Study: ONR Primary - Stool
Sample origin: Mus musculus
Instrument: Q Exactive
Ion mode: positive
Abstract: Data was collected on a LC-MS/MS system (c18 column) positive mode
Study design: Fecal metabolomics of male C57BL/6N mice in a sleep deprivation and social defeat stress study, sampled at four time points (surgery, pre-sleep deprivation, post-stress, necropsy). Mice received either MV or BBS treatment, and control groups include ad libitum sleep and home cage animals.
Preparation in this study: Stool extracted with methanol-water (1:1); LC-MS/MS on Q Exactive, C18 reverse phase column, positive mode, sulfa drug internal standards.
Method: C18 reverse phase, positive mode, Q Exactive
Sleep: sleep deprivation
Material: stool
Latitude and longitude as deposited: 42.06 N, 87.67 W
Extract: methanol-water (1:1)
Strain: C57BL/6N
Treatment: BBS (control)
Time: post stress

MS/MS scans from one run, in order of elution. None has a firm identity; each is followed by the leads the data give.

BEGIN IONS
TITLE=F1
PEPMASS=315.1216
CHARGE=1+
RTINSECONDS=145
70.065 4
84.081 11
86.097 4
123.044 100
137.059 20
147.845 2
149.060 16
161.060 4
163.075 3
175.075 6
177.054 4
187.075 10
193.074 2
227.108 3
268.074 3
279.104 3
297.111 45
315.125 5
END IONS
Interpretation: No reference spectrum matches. Candidate ion formulas, none certain: C13H20ClN4O3+ (93% of fragment height). Mass differences fit H2O to 297.111. By mass alone: 123.044 C7H7O2+, 84.081 C5H10N+.

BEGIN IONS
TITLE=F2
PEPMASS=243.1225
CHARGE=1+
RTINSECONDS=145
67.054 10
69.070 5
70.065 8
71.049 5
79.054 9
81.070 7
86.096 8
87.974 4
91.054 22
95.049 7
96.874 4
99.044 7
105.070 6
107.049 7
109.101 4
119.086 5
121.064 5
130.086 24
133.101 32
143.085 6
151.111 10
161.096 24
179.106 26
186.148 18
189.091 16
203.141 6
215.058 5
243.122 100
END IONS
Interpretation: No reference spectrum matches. No formula scored well. Mass differences fit 3 H2O to 189.091, CH2O2 + H2O to 179.106, C6H10O5 to 81.070. By mass alone: 133.101 C10H13+, 119.086 C9H11+, 109.101 C8H13+, 107.049 C7H7O+, 105.070 C8H9+, 99.044 C5H7O2+, 95.049 C6H7O+, 91.054 C7H7+, 86.096 C5H12N+, 81.070 C6H9+, 79.054 C6H7+, 71.049 C4H7O+, 70.065 C4H8N+, 69.070 C5H9+, 67.054 C5H7+.

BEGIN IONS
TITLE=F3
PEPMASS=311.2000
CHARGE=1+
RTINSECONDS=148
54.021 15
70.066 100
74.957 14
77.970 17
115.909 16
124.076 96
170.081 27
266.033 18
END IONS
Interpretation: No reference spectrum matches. No formula scored well. By mass alone: 70.066 C4H8N+.

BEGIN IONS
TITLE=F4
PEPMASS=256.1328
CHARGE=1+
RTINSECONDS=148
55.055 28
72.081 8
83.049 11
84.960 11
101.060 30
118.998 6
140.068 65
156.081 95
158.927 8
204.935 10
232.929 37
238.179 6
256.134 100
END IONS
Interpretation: C16H18NO2+; most likely C16H17NO2 as [M+H]+. No structure assigned. A better scan would help confirm this. Confidence 0.85.
Chance of each structure for C16H17NO2 [M+H]+: 1-benzyl-1,2,3,4-tetrahydroisoquinoline-6,7-diol, Oc1cc2c(cc1O)C(Cc1ccccc1)NCC2 (41%); SKF-38, Oc1cc2c(cc1O)C(c1ccccc1)CNCC2 (21%); 6-amino-5-phenyl-5,6,7,8-tetrahydronaphthalene-2,3-diol, NC1CCc2cc(O)c(O)cc2C1c1ccccc1 (4%); 7-amino-5-phenyl-5,6,7,8-tetrahydronaphthalene-2,3-diol, NC1Cc2cc(O)c(O)cc2C(c2ccccc2)C1 (3%); other (31%)
Peak assignments: 55.055: C4H7+; 72.081: C4H10N+; 83.049: C5H7O+; 101.060: C5H9O2+; 156.081: C11H10N+; 256.134: C16H18NO2+ (precursor)

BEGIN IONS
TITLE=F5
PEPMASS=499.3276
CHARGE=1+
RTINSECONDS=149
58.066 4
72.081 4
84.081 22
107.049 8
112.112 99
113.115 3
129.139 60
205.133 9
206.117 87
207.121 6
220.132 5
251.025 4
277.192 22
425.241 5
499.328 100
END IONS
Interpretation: Tentatively O=C(CCc1ccccc1O)NCCCNCCCCNCCCNC(=O)CCc1ccccc1O or a related isomer (C28H42N4O4, [M+H]+). Confidence 0.51.
Chance of each structure for C28H42N4O4 [M+H]+: O=C(CCc1ccccc1O)NCCCNCCCCNCCCNC(=O)CCc1ccccc1O (17%); NCCCNCCCCN(CCCNC(=O)CCc1ccc(O)cc1)C(=O)CCc1ccc(O)cc1 (in silico) (7%); O=C(CCc1ccc(O)cc1)NCCCNCCCCNCCCNC(=O)CCc1ccc(O)cc1 (4%); other (72%)
Peak assignments: 58.066: C3H8N+; 72.081: C4H10N+; 84.081: C5H10N+; 107.049: C7H7O+; 112.112: C7H14N+; 129.139: C7H17N2+; 205.133: C12H17N2O+; 206.117: C12H16NO2+; 220.132: C13H18NO2+; 277.192: C16H25N2O2+; 499.328: C28H43N4O4+ (precursor)

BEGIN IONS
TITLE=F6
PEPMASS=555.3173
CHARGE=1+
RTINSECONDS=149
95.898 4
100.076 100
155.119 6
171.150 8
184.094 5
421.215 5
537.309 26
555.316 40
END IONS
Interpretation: Best ion formula, uncertain: C30H43N4O6+. A better scan would help confirm this. Confidence 0.69.
Peak assignments: 100.076: C5H10NO+; 155.119: C8H15N2O+; 537.309: C30H41N4O5+ (loss of H2O); 555.316: C30H43N4O6+ (precursor)

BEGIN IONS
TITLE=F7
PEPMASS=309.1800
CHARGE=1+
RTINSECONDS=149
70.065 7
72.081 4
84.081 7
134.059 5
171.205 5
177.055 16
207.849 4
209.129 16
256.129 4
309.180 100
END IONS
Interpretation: Best ion formula, uncertain: C16H25N2O4+. Confidence 0.66.
Peak assignments: 70.065: C4H8N+; 72.081: C4H10N+; 84.081: C5H10N+; 134.059: C8H8NO+; 177.055: C10H9O3+; 209.129: C11H17N2O2+; 309.180: C16H25N2O4+ (precursor)

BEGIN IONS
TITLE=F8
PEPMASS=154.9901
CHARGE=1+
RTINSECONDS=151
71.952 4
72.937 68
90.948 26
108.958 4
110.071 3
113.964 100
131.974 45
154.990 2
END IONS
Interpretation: Likely inorganic or metal-containing ion. Confidence 0.80.

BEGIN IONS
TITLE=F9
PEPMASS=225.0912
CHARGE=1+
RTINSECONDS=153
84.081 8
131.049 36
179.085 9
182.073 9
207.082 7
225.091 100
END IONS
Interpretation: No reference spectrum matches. No formula scored well. Mass differences fit H2O to 207.082, CH2O2 to 179.085. By mass alone: 84.081 C5H10N+.

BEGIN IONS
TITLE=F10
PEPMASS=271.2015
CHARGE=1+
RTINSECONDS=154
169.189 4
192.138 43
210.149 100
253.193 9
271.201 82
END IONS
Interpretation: Best ion formula, uncertain: C14H27N2O3+. Confidence 0.50.
Peak assignments: 192.138: C12H18NO+ (loss of C2H9NO2); 210.149: C12H20NO2+ (loss of C2H7NO); 271.201: C14H27N2O3+ (precursor)

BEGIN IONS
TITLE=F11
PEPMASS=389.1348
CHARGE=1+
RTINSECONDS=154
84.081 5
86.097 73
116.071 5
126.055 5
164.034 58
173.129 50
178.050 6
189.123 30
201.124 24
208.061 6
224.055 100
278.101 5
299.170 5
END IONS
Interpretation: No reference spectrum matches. Candidate ion formulas, none certain: C14H26N2NaO7S+ (100% of fragment height); C19H21N2O7+ (93% of fragment height). By mass alone: 116.071 C5H10NO2+, 86.097 C5H12N+, 84.081 C5H10N+.

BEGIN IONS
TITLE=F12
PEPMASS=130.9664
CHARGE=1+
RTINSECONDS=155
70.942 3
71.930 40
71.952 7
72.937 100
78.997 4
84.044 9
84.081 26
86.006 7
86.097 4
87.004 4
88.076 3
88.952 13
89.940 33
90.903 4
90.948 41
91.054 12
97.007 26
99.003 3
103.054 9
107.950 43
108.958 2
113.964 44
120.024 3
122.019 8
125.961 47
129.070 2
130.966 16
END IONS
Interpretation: Likely inorganic or metal-containing ion. Confidence 0.80.

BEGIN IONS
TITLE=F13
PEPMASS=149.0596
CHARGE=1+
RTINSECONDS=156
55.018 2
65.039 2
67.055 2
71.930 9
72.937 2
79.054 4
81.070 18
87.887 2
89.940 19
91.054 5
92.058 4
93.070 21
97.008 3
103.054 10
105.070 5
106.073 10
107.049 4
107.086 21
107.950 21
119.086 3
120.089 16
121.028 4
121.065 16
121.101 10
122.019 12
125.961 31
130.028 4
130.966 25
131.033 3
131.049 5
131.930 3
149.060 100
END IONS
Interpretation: Best ion formula, uncertain: C9H9O2+.

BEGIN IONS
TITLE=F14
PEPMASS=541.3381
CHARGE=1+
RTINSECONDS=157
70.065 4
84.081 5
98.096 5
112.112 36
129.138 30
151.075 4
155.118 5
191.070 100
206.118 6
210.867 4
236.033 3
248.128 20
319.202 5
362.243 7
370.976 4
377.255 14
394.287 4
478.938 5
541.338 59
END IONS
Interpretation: C30H45N4O5+; most likely C30H44N4O5 as [M+H]+. No structure assigned. Confidence 0.89.
Peak assignments: 84.081: C5H10N+; 98.096: C6H12N+; 112.112: C7H14N+; 129.138: C7H17N2+; 155.118: C8H15N2O+; 191.070: C11H11O3+; 206.118: C12H16NO2+; 248.128: C14H18NO3+; 319.202: C18H27N2O3+; 362.243: C20H32N3O3+; 377.255: C20H33N4O3+; 541.338: C30H45N4O5+ (precursor)

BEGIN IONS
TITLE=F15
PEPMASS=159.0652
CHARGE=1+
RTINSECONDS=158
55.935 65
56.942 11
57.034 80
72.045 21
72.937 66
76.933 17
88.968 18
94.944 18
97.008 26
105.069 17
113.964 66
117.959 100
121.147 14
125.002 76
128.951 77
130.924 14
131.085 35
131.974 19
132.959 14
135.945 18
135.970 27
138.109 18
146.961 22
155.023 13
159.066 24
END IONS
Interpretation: Best ion formula, uncertain: C7H11O4+. A better scan would help confirm this. Much of the strong signal is not assigned to this ion.
